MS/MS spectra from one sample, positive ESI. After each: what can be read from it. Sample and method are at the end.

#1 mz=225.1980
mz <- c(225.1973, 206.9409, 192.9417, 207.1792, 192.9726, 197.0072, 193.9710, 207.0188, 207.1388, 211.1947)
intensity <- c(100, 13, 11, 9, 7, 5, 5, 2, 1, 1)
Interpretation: Ion formula probably C13H25N2O+. A better scan would help confirm this. RT = 13.4 min

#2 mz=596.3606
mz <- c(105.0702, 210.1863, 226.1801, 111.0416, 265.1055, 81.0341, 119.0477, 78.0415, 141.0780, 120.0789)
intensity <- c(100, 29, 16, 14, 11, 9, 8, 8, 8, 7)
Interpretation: Unassigned. RT = 13.3 min

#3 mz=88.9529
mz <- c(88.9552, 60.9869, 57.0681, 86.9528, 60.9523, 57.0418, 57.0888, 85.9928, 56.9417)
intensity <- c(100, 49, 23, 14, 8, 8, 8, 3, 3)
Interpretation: Reads as inorganic or metal-containing ion. RT = 13.5 min

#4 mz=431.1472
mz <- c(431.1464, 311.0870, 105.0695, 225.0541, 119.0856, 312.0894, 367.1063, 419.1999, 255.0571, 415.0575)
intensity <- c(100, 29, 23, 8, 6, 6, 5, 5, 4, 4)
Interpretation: Not annotated. RT = 13.3 min

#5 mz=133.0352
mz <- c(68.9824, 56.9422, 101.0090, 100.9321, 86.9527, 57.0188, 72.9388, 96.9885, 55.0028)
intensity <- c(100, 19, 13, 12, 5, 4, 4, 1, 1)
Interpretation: Reads as magnesium adduct ion (MgC3H9O4+). RT = 13.4 min

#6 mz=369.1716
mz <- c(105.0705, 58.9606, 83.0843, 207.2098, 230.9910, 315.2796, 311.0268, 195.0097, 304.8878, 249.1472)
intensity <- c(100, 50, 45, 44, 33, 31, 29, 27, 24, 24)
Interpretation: Ion formula probably C22H25O5+. Some main peaks are unassigned, so the spectrum may be mixed. RT = 13.4 min

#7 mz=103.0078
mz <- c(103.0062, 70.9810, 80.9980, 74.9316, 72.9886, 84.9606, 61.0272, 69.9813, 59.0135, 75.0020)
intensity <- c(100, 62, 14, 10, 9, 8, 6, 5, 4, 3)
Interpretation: Reads as inorganic or metal-containing ion. RT = 13.4 min

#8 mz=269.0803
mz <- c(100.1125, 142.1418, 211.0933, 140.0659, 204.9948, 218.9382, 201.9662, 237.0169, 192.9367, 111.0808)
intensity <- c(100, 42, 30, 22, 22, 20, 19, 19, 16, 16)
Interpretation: Not annotated. RT = 13.4 min

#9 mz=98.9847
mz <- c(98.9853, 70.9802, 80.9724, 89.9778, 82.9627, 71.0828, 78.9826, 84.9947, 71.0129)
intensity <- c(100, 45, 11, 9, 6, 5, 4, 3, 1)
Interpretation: Reads as inorganic or metal-containing ion. A better scan would help confirm this. RT = 13.5 min

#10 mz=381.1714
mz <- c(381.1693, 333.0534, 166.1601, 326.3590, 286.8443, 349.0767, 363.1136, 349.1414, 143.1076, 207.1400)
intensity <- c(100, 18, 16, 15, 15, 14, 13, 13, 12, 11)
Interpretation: Unknown. RT = 13.6 min

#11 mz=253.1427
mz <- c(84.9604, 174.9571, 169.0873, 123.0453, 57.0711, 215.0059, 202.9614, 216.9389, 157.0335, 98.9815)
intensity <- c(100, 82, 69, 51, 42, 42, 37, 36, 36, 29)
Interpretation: Ion formula probably C12H22NaO4+. Some main peaks are unassigned, so the spectrum may be mixed. RT = 13.6 min

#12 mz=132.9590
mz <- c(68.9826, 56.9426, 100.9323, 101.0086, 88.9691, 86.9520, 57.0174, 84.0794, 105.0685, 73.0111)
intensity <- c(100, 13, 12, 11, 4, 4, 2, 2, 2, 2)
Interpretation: Reads as inorganic or metal-containing ion. RT = 13.4 min

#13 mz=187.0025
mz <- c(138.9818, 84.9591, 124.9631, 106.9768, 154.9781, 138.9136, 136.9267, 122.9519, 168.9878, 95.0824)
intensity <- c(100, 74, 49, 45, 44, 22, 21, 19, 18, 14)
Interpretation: Ion formula probably C5H4ClN4O2+. Some main peaks are unassigned, so the spectrum may be mixed. RT = 13.6 min

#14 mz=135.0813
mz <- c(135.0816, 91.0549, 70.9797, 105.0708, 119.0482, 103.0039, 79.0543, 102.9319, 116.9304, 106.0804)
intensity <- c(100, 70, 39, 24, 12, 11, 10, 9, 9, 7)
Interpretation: C9H11O+; most likely C9H10O as [M+H]+. No structure assigned. RT = 13.3 min.
Peak formulas, by exact mass: 79.0543 C6H7+ (loss of C3H4O) | 91.0549 C7H7+ (loss of C2H4O) | 105.0708 C8H9+ (loss of CH2O) | 135.0816 precursor

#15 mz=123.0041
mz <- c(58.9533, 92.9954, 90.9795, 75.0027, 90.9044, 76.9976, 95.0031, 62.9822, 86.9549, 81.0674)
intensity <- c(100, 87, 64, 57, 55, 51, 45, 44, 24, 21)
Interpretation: Reads as inorganic or metal-containing ion. A better scan would help confirm this. RT = 13.4 min

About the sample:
Source: Mus musculus
Mass spectrometer: 6545 Q-TOF LC/MS
Preparation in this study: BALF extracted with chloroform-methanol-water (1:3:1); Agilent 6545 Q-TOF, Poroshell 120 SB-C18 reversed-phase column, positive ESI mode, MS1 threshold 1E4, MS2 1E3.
Health: ARDS
Extract: chloroform-methanol-water (1:3:1)
Latitude and longitude as deposited: 40.00 N, 83.02 W
Treatment: ARDS, LPS
Material: bronchoalveolar lavage fluid
Study: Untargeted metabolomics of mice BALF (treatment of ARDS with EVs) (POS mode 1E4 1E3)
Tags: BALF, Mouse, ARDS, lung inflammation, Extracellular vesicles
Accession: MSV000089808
